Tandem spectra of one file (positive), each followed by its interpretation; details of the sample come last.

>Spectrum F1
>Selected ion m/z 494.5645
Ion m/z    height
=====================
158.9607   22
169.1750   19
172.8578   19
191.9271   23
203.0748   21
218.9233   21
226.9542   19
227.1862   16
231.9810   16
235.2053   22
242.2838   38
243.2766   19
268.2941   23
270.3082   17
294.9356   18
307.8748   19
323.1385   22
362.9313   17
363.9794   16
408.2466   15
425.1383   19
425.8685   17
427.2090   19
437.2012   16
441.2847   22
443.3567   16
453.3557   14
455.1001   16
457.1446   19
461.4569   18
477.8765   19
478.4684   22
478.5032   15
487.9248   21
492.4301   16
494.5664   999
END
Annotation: Tentative composition C34H72N+. A better scan would help confirm this. Retention 11.7 min.

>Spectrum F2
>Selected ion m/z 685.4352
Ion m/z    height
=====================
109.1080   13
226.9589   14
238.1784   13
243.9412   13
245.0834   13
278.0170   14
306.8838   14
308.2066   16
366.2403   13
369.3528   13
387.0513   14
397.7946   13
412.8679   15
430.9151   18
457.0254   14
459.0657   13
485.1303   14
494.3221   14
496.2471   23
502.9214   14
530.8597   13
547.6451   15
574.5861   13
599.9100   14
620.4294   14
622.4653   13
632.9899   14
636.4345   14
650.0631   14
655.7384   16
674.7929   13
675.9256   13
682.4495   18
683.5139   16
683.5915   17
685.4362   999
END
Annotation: The ion is C42H63NaO4P+. This ion alone may not settle the call. Retention 11.9 min.

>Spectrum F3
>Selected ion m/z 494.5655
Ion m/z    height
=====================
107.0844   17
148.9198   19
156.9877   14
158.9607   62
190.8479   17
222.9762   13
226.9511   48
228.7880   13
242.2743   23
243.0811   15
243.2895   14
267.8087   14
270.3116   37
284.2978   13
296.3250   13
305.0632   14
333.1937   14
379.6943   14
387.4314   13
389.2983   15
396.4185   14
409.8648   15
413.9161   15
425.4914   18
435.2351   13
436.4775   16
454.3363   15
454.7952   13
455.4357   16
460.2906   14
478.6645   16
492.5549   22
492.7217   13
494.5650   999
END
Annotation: Tentative composition C34H72N+. A better scan would help confirm this. Retention 11.7 min.

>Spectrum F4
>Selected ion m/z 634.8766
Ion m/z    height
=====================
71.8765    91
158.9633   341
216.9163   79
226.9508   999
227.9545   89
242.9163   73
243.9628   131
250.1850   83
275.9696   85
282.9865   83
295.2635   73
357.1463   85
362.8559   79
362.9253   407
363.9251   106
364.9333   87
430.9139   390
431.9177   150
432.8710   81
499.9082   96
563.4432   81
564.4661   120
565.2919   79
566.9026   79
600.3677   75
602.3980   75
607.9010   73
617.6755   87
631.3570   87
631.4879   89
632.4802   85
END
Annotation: Likely inorganic or metal-containing ion. Estimated probability 0.65. Retention 12.5 min.

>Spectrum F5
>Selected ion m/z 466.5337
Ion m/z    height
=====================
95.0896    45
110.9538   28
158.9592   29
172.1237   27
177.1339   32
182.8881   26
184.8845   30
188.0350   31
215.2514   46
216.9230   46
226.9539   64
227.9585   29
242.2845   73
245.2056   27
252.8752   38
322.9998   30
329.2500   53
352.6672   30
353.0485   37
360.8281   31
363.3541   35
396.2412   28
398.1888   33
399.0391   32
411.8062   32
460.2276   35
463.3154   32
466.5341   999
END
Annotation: Tentative composition C32H68N+. Retention 11.0 min.

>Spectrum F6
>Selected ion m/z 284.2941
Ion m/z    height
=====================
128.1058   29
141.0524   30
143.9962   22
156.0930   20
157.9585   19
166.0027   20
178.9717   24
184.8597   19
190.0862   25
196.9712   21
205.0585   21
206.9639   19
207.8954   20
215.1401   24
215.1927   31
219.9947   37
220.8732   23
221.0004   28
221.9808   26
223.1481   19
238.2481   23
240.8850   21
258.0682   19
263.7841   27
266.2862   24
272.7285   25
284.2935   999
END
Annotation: Tentative composition C18H38NO+. Retention 10.1 min.

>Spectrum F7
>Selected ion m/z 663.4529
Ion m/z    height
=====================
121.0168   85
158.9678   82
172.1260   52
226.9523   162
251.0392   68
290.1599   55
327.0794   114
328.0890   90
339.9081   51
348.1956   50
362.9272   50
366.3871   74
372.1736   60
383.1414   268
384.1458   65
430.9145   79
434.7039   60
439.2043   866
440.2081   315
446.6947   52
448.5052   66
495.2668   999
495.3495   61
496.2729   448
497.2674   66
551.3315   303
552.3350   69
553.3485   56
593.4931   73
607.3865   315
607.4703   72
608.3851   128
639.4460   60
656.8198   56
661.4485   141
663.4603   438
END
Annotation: [M+H]+ of C42H63O4P, probably Tris(2,4-di-tert-butylphenyl)phosphate, CC(C)(C)c1ccc(OP(=O)(Oc2ccc(C(C)(C)C)cc2C(C)(C)C)Oc2ccc(C(C)(C)C)cc2C(C)(C)C)c(C(C)(C)C)c1. Estimated probability 0.79. Retention 12.0 min.
Peak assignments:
  663.4603 precursor
  607.3865 C38H56O4P+ loss of C4H8
  553.3485 C34H50O4P+ loss of C8H14
  551.3315 C34H48O4P+ loss of C8H16
  495.2668 C30H40O4P+ loss of C12H24
  439.2043 C26H32O4P+
  383.1414 C22H24O4P+
Structure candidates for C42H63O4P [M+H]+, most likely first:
  0.79 Tris(2,4-di-tert-butylphenyl)phosphate, CC(C)(C)c1ccc(OP(=O)(Oc2ccc(C(C)(C)C)cc2C(C)(C)C)Oc2ccc(C(C)(C)C)cc2C(C)(C)C)c(C(C)(C)C)c1
  0.21 something else

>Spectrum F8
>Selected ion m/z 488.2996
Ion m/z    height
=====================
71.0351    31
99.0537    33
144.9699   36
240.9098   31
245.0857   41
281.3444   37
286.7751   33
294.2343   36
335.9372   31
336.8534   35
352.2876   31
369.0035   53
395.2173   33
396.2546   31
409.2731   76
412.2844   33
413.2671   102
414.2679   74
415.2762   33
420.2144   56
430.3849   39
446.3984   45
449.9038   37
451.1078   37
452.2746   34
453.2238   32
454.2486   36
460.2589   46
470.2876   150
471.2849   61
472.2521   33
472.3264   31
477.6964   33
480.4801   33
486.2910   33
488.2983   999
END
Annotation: Tentative composition C26H43NNaO6+. A better scan would help confirm this. Retention 3.1 min.

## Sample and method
Organism or sample type: Cyanobacteria
Instrument: maXis
Study design: A collection of cyanobacterial samples (plate 31) analysed by LC-MS/MS on a maXis instrument for GNPS molecular networking. Runs are fractions or extracts of different cyanobacterial strains, with no designed comparison between conditions.
Run details: method: maXis instrument
Study: Cyanobacterial collection Plate31
